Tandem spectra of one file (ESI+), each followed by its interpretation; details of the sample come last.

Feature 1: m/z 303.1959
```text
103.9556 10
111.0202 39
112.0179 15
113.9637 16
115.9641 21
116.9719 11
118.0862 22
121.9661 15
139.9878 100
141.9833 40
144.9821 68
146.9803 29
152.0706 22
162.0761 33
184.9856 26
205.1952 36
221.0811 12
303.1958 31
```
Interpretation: Composition C19H27O3+; not identified further. A better scan would help confirm this. Much of the strong signal is not assigned to this ion.

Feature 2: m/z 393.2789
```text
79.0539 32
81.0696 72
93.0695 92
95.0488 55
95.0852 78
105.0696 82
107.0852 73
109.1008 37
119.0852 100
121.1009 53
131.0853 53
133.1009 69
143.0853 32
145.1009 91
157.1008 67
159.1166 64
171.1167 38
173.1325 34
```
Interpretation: C27H37O2+; most likely C27H36O2 as [M+H]+. No structure assigned. Likely class: Prenol lipids.
Fragment ions: 79.0539: C6H7+ | 81.0696: C6H9+ | 93.0695: C7H9+ | 95.0488: C6H7O+ | 95.0852: C7H11+ | 105.0696: C8H9+ | 107.0852: C8H11+ | 109.1008: C8H13+ | 119.0852: C9H11+ | 121.1009: C9H13+ | 131.0853: C10H11+ | 133.1009: C10H13+ | 143.0853: C11H11+ | 145.1009: C11H13+ | 157.1008: C12H13+ | 159.1166: C12H15+ | 171.1167: C13H15+ | 173.1325: C13H17+
Structure candidates for C27H36O2 [M+H]+, most likely first: 3-hydroxy-10'-apo-alpha-carotenal, CC(C=CC=O)=CC=CC=C(C)C=CC=C(C)C=CC1C(C)=CC(O)CC1(C)C, p=37% | not listed, p=63%

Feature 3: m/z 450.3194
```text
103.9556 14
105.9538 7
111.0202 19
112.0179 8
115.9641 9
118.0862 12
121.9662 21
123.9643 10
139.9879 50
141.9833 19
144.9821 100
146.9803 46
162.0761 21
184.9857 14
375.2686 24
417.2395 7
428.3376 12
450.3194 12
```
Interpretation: Low-mass fragments fit 162.0761 C6H12NO4+, 118.0862 C5H12NO2+.

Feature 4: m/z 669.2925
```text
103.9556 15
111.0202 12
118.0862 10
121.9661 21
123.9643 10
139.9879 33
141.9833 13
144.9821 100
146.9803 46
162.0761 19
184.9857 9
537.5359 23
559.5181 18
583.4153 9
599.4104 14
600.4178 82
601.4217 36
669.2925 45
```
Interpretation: Low-mass fragments fit 162.0761 C6H12NO4+, 118.0862 C5H12NO2+.

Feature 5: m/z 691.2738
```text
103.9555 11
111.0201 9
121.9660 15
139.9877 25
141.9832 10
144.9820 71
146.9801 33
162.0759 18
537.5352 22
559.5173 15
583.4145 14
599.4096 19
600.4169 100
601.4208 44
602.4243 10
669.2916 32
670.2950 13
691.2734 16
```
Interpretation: Low-mass fragments fit 162.0759 C6H12NO4+.

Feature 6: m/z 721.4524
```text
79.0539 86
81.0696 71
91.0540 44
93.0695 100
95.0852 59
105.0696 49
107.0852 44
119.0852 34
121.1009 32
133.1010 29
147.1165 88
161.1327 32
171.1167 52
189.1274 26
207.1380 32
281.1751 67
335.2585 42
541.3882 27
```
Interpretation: Losses from the precursor: C6H12O6 to 541.3882. Low-mass fragments fit 171.1167 C13H15+, 147.1165 C11H15+, 133.1010 C10H13+, 121.1009 C9H13+, 119.0852 C9H11+, 107.0852 C8H11+, 105.0696 C8H9+, 95.0852 C7H11+, 93.0695 C7H9+, 91.0540 C7H7+, 81.0696 C6H9+, 79.0539 C6H7+.

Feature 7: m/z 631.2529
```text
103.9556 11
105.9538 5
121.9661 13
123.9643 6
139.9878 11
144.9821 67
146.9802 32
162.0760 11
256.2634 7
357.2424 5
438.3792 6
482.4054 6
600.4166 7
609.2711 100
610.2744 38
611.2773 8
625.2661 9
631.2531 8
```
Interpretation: Low-mass fragments fit 162.0760 C6H12NO4+.

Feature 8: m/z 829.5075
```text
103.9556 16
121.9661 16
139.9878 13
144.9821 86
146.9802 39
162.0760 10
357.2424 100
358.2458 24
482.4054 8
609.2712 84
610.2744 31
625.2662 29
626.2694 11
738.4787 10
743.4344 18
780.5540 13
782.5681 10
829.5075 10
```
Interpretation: Low-mass fragments fit 162.0760 C6H12NO4+.

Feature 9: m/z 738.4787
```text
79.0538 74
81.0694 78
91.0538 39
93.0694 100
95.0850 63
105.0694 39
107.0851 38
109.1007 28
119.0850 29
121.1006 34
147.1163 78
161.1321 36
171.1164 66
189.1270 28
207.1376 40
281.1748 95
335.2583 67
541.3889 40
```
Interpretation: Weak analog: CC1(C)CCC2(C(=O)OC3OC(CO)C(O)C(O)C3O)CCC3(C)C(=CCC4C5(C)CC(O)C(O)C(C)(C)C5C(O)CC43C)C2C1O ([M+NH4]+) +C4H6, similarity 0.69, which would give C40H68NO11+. Candidate ion formulas, none certain: C40H68NO11+, score 0.61. Under C40H68NO11+: fragments: 541.3889 C34H53O5+, 335.2583 C21H35O3+, 281.1748 C16H25O4+, 207.1376 C13H19O2+, 189.1270 C13H17O+, 171.1164 C13H15+, 161.1321 C12H17+, 147.1163 C11H15+, 121.1006 C9H13+, 119.0850 C9H11+, 109.1007 C8H13+, 107.0851 C8H11+, 105.0694 C8H9+, 95.0850 C7H11+, 93.0694 C7H9+, 91.0538 C7H7+, 81.0694 C6H9+, 79.0538 C6H7+.

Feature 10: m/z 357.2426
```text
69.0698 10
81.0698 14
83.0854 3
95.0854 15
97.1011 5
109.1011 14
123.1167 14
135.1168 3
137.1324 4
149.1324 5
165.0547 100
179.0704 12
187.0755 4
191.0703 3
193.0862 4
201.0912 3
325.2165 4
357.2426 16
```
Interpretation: C23H33O3+; most likely C23H32O3 as [M+H]+. No structure assigned.
Fragment ions: 69.0698: C5H9+ | 81.0698: C6H9+ | 95.0854: C7H11+ | 97.1011: C7H13+ | 109.1011: C8H13+ | 123.1167: C9H15+ | 137.1324: C10H17+ | 149.1324: C11H17+ | 165.0547: C9H9O3+ (loss of C14H24) | 179.0704: C10H11O3+ (loss of C13H22) | 187.0755: C12H11O2+ (loss of C11H22O) | 357.2426: C23H33O3+ (precursor)

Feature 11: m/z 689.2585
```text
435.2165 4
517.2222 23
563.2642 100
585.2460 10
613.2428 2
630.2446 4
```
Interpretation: C37H38N4NaO8+; most likely C37H38N4O8 as [M+Na]+. No structure assigned. Likely class: Tetrapyrroles and derivatives. This ion alone may not settle the call.
Fragment ions: 563.2642: C34H35N4O4+ (loss of C3H3NaO4)

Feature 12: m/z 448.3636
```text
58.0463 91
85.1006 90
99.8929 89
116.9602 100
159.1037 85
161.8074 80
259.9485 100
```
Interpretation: Ion formula probably C24H50NO6+. A better scan would help confirm this. Much of the strong signal is not assigned to this ion.

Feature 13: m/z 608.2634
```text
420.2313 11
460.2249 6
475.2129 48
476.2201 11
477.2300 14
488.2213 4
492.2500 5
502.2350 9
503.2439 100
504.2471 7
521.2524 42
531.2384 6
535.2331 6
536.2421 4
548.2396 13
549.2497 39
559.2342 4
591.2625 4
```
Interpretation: Losses from the precursor: C2H4O2 to 548.2396, C5H8O4 to 476.2201.

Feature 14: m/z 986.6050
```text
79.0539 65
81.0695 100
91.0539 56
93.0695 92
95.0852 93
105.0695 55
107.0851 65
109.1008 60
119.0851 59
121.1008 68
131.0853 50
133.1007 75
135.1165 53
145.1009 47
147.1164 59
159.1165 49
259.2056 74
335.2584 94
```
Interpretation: Low-mass fragments fit 159.1165 C12H15+, 147.1164 C11H15+, 145.1009 C11H13+, 135.1165 C10H15+, 133.1007 C10H13+, 131.0853 C10H11+, 121.1008 C9H13+, 119.0851 C9H11+, 109.1008 C8H13+, 107.0851 C8H11+, 105.0695 C8H9+, 95.0852 C7H11+, 93.0695 C7H9+, 91.0539 C7H7+, 81.0695 C6H9+, 79.0539 C6H7+.

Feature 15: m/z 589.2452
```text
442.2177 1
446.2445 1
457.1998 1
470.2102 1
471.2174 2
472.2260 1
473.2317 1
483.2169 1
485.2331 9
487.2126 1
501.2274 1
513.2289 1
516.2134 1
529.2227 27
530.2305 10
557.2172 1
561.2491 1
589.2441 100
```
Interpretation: Ion formula probably C35H33N4O5+.
Fragment ions: 471.2174: C31H27N4O+ (loss of C4H6O4) | 472.2260: C33H30NO2+ (loss of C2H3N3O3) | 485.2331: C32H29N4O+ (loss of C3H4O4) | 501.2274: C32H29N4O2+ (loss of C3H4O3) | 529.2227: C33H29N4O3+ (loss of C2H4O2) | 589.2441: C35H33N4O5+ (precursor)
Structure candidates for C35H32N4O5 [M+H]+, most likely first: C=CC1=C(C)c2cc3[nH]c(c(C=CC(=O)O)c3C)c3c4nc(cc5[nH]c(cc1n2)c(C)c5CC)C(C)=C4C(=O)C3C(=O)OC, p=27% | not listed, p=73%

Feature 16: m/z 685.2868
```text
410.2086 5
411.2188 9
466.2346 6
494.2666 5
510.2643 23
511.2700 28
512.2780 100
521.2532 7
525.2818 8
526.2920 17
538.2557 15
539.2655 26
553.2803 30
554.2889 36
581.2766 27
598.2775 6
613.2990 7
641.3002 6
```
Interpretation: Candidate ion formulas, none certain: C37H41N4O9+, score 0.09.

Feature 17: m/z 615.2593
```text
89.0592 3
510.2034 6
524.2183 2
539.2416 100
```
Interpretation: Candidate ion formulas, none certain: C36H39O9+, score 0.71. The first would be C36H38O9 as [M+H]+.

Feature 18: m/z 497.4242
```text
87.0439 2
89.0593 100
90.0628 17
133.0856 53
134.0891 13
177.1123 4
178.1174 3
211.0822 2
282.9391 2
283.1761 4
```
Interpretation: Low-mass fragments fit 133.0856 C6H13O3+, 89.0593 C4H9O2+.

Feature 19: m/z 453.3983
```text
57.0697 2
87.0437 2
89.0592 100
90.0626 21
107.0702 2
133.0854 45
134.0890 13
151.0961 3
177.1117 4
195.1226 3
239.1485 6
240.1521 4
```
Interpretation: Low-mass fragments fit 133.0854 C6H13O3+, 89.0592 C4H9O2+.

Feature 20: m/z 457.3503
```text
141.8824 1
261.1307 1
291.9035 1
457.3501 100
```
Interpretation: Ion formula probably C24H50NaO6+.

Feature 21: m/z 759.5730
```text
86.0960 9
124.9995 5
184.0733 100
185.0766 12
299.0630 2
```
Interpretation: Probably PC 34:2, C42H80NO8P, as [M+H]+. What was isolated is the M+1 isotope of that ion.

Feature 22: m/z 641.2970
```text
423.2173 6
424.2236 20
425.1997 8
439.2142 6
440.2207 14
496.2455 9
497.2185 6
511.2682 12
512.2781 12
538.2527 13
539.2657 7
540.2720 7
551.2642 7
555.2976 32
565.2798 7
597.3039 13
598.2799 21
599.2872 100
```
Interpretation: Candidate ion formulas, none certain: C30H50NaO11S+, score 0.24. Losses from the precursor: CO2 to 597.3039.

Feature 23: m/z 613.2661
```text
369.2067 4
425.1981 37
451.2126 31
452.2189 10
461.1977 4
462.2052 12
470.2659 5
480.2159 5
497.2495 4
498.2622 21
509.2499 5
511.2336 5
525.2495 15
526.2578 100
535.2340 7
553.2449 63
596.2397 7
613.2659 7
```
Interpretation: Candidate ion formulas, none certain: C34H37N4O7+, score 0.64. The first would be C34H36N4O7 as [M+H]+. Under C34H37N4O7+: fragment formulas: 596.2397 C34H34N3O7+, 526.2578 C33H36NO5+, 525.2495 C31H33N4O4+, 511.2336 C30H31N4O4+, 498.2622 C32H36NO4+, 480.2159 C31H30NO4+, 462.2052 C31H28NO3+, 451.2126 C28H27N4O2+. Losses from the precursor: C6H10O5 to 451.2126.

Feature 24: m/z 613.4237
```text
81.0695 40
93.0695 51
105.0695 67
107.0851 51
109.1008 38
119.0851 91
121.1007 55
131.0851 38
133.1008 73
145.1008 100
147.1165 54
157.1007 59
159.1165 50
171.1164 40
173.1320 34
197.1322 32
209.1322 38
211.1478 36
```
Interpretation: Ion formula probably C41H57O4+.
Fragment ions: 81.0695: C6H9+ | 93.0695: C7H9+ | 105.0695: C8H9+ | 107.0851: C8H11+ | 109.1008: C8H13+ | 119.0851: C9H11+ | 121.1007: C9H13+ | 131.0851: C10H11+ | 133.1008: C10H13+ | 145.1008: C11H13+ | 147.1165: C11H15+ | 157.1007: C12H13+ | 159.1165: C12H15+ | 171.1164: C13H15+ | 173.1320: C13H17+ | 197.1322: C15H17+ | 209.1322: C16H17+ | 211.1478: C16H19+

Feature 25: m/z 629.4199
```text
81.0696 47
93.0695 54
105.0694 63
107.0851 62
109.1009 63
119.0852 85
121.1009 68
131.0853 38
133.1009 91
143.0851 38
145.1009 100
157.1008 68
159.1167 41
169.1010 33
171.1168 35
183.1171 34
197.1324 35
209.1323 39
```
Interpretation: Candidate ion formulas, none certain: C41H57O5+, score 0.40. Low-mass fragments fit 171.1168 C13H15+, 169.1010 C13H13+, 159.1167 C12H15+, 157.1008 C12H13+, 145.1009 C11H13+, 143.0851 C11H11+, 133.1009 C10H13+, 131.0853 C10H11+, 121.1009 C9H13+, 119.0852 C9H11+, 109.1009 C8H13+, 107.0851 C8H11+, 105.0694 C8H9+, 93.0695 C7H9+, 81.0696 C6H9+.
